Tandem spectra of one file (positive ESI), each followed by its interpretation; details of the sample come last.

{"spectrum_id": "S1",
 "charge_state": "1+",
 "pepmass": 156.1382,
 "ions": [[58.066, 100, "C3H8N+ loss of C6H10O"], [70.066, 4], [74.061, 6, "C3H8NO+ loss of C6H10"], [81.070, 6, "C6H9+ loss of C3H9NO"], [83.086, 4, "C6H11+ loss of C3H7NO"], [96.081, 10, "C6H10N+ loss of C3H8O"], [97.065, 3], [97.076, 6], [98.097, 33, "C6H12N+ loss of C3H6O"], [114.952, 9], [156.138, 69, "C9H18NO+ precursor"]]}
Annotation: [M+H]+ of C9H17NO; best candidate, uncertain: Triacetonamine, CC1(C)CC(=O)CC(C)(C)N1. RT 1173 s.
Possible structures for C9H17NO [M+H]+ (probability): Triacetonamine, CC1(C)CC(=O)CC(C)(C)N1 (65%); other (35%)

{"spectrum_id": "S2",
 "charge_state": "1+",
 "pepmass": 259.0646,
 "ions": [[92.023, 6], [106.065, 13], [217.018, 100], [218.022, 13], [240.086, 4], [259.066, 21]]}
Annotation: Tentative formulas, best first: C12H11N4OS+ (score 0.39, explains 54%). Neutral losses: C3H6 to 217.018. Low-mass fragments fit 106.065 C7H8N+. RT 1176 s.

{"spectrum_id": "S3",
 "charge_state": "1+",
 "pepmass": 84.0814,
 "ions": [[53.003, 19], [55.055, 100, "C4H7+ loss of CH3N"], [56.058, 14], [67.990, 5], [84.081, 21, "C5H10N+ precursor"]]}
Annotation: Tentative composition C5H10N+. RT 1176 s.

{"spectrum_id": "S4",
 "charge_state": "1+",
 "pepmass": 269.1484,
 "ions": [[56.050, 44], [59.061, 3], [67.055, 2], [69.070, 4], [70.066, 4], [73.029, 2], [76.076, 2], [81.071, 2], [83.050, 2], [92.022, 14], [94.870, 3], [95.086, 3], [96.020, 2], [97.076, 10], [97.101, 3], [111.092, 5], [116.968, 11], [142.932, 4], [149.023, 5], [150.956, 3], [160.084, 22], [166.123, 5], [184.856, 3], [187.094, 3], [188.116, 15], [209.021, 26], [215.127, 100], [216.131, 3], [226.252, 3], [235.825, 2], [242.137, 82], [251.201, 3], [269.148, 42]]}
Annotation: Neutral losses: HCN to 242.137. Low-mass fragments fit 166.123 C10H16NO+, 111.092 C6H11N2+, 97.076 C5H9N2+. RT 1176 s.

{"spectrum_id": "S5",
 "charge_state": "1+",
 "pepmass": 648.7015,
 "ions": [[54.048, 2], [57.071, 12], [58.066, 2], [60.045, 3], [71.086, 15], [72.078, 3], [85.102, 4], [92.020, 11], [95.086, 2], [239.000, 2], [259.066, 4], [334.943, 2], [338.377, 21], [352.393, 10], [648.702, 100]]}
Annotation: Low-mass fragments fit 95.086 C7H11+, 85.102 C6H13+, 71.086 C5H11+. RT 1177 s.

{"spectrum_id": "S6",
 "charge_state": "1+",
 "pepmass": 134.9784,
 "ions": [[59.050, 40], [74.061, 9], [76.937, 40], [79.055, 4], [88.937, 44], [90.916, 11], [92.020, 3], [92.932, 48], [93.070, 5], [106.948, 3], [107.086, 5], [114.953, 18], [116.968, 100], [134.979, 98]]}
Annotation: Likely inorganic or metal-containing ion. RT 1178 s.

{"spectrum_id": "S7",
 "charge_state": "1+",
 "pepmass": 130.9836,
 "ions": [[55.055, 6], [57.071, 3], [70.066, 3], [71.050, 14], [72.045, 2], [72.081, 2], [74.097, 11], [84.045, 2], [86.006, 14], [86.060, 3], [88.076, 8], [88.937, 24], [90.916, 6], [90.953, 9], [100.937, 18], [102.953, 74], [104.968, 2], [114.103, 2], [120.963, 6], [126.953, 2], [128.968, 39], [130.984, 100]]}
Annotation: Neutral losses: C2H4 to 102.953, C3H6 to 88.937. RT 1178 s.

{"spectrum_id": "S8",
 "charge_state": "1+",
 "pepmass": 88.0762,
 "ions": [[69.071, 2], [70.066, 30, "C4H8N+ loss of H2O"], [72.045, 5, "C3H6NO+ loss of CH4"], [72.999, 2], [88.076, 100, "C4H10NO+ precursor"]]}
Annotation: Composition C4H10NO+; not identified further. RT 1178 s.
Possible structures (probability): Diethanolamine, OCCNCCO as [M+H-H2O]+ (28%); 1,2-dimethylaziridin-2-ol, CN1CC1(C)O as [M+H]+ (5%); 2-(1-Aziridinyl)ethanol, OCCN1CC1 as [M+H]+ (4%); other (63%)

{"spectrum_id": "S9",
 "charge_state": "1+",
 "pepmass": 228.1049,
 "ions": [[67.055, 1, "C5H7+"], [69.070, 1], [81.071, 2, "C6H9+"], [83.086, 2, "C6H11+"], [90.977, 2], [92.018, 1], [92.024, 1], [93.058, 1], [95.086, 3, "C7H11+"], [97.101, 1, "C7H13+"], [106.065, 17, "C7H8N+"], [109.101, 3, "C8H13+"], [149.023, 2], [167.154, 1], [168.047, 3], [170.062, 2], [175.148, 2], [184.099, 1], [185.050, 5], [186.058, 28, "C8H12NO2S+ loss of C3H6"], [187.061, 1], [210.185, 1], [228.105, 100, "C11H18NO2S+ precursor"]]}
Annotation: Tentative composition C11H18NO2S+. This spectrum alone may not be enough to confirm it. RT 1179 s.

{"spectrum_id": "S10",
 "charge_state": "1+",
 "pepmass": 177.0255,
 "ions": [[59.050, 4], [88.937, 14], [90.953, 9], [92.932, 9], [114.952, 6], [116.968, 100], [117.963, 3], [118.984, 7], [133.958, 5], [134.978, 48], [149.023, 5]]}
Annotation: Likely inorganic or metal-containing ion. RT 1179 s.

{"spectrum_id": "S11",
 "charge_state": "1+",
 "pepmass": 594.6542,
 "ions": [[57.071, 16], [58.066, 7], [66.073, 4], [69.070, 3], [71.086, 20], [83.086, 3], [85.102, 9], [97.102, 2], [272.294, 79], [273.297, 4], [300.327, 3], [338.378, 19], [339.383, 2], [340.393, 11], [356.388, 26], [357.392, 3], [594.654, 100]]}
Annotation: Composition C40H84NO+; not identified further. RT 1184 s.

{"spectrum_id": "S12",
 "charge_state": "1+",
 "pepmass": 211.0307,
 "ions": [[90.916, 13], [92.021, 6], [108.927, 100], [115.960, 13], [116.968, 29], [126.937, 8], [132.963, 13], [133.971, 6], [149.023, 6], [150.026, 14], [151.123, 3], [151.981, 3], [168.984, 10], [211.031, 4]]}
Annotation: Likely inorganic or metal-containing ion. RT 1185 s.

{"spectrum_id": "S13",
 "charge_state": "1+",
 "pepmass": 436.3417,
 "ions": [[57.071, 23, "C4H9+"], [65.989, 5], [71.086, 47, "C5H11+"], [73.029, 23, "C3H5O2+"], [89.060, 11], [92.018, 12], [92.024, 31], [99.077, 7], [100.113, 7], [133.086, 10], [149.023, 100, "C8H5O3+"], [172.786, 6], [238.997, 8], [253.271, 6], [376.259, 15], [391.345, 10]]}
Annotation: Tentatively Diisononyl phthalate, CC(C)CCCCCCOC(=O)c1ccccc1C(=O)OCCCCCCC(C)C or a related isomer (C26H42O4, [M+NH4]+). Class: Benzene and substituted derivatives. RT 1185 s.
Possible structures for C26H42O4 [M+NH4]+ (probability): Diisononyl phthalate, CC(C)CCCCCCOC(=O)c1ccccc1C(=O)OCCCCCCC(C)C (52%); Dinonyl phthalate, CCCCCCCCCOC(=O)c1ccccc1C(=O)OCCCCCCCCC (4%); other (44%)

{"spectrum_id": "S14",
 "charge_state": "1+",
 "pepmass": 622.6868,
 "ions": [[57.071, 17, "C4H9+"], [58.066, 4, "C3H8N+"], [68.981, 3], [71.086, 15, "C5H11+"], [85.102, 4, "C6H13+"], [90.090, 4], [92.019, 12], [92.025, 12], [282.315, 24], [284.331, 17], [300.327, 38, "C19H42NO+"], [622.687, 100, "C42H88NO+ precursor"]]}
Annotation: Tentative composition C42H88NO+. This scan alone may not settle the call. RT 1188 s.

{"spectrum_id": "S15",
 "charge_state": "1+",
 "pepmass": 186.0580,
 "ions": [[58.066, 1, "C3H8N+"], [84.081, 1, "C5H10N+"], [84.960, 1], [87.044, 1, "C4H7O2+ loss of C4H5NS"], [88.022, 1, "C3H6NS+ loss of C5H6O2"], [92.022, 1], [93.058, 4, "C6H7N+•"], [106.065, 15, "C7H8N+ loss of CH4O2S"], [108.081, 1, "C7H10N+ loss of CH2O2S"], [109.065, 1, "C7H9O+ loss of CH3NOS"], [126.091, 8, "C7H12NO+ loss of COS"], [127.075, 1, "C7H11O2+ loss of CHNS"], [130.159, 1], [168.047, 5, "C8H10NOS+ loss of H2O"], [186.058, 100, "C8H12NO2S+ precursor"]]}
Annotation: Tentative composition C8H12NO2S+. This spectrum alone may not be enough to confirm it. RT 1189 s.

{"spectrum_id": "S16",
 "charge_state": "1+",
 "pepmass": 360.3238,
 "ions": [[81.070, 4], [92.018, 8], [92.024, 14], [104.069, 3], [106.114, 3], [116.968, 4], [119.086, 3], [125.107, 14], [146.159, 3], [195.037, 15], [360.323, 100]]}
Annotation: Composition C22H43NNaO+; not identified further. Another ion of the same compound would help confirm this. RT 1189 s.

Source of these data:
Organism or sample type: Homo sapiens
Mass spectrometer: Q-Exactive MS
Study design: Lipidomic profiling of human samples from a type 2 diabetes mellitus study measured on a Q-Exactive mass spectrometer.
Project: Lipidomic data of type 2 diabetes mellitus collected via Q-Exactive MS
